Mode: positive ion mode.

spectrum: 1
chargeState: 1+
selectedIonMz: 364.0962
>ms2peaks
61.933 37,
63.057 37,
74.097 36,
83.946 37,
106.065 1000 = C7H8N+,
164.936 34,
234.022 45 = C11H8NO3S+ (loss of C5H10N2O2),
303.322 41,
346.084 101
Interpretation: Ion C16H18N3O5S+, likely [M+H]+ of C16H17N3O5S; structure open. Elutes at 1.0 min.
Candidates for C16H17N3O5S [M+H]+, with the chance of each: CC1=C(C(=O)O)N2C(=O)C(NC(=O)C(N)c3ccccc3)C2S(=O)C1 14%; something else 86%

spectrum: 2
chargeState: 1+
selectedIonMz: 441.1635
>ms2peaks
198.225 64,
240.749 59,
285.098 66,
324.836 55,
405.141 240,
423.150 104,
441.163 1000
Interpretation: Composition C21H26N2NaO7+; not identified further. Another ion of the same compound would help confirm this. Elutes at 2.4 min.

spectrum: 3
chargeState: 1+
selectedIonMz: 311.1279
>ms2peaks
95.049 55 = C6H7O+,
111.045 210 = C6H7O2+,
127.954 35,
131.086 70 = C10H11+ (loss of C9H8O4),
159.081 78 = C11H11O+ (loss of C8H8O3),
173.096 51 = C12H13O+ (loss of C7H6O3),
201.091 512 = C13H13O2+ (loss of C6H6O2),
209.134 92,
237.127 111 = C17H17O+ (loss of C2H2O3),
265.123 88 = C18H17O2+ (loss of CH2O2),
267.137 167 = C18H19O2+ (loss of CO2),
311.127 1000 = C19H19O4+ (precursor)
Interpretation: Composition C19H19O4+; not identified further. Likely class: Prenol lipids. Elutes at 3.2 min.
Candidates for C19H22O6 [M+H-2H2O]+, with the chance of each: Gibberellic acid, C=C1CC23CC1(O)CCC2C12C=CC(O)C(C)(C(=O)O1)C2C3C(=O)O 30%; something else 70%

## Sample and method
Acquired on: Q Exactive HF
Preparation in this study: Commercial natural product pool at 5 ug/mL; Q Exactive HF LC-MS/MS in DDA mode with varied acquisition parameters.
Method: DDA, NCE 20
Material: commercial natural products pool
Dose: 5 ug/mL
Study: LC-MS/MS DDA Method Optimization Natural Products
Keywords: Natural compounds, Parameters, DDA
MassIVE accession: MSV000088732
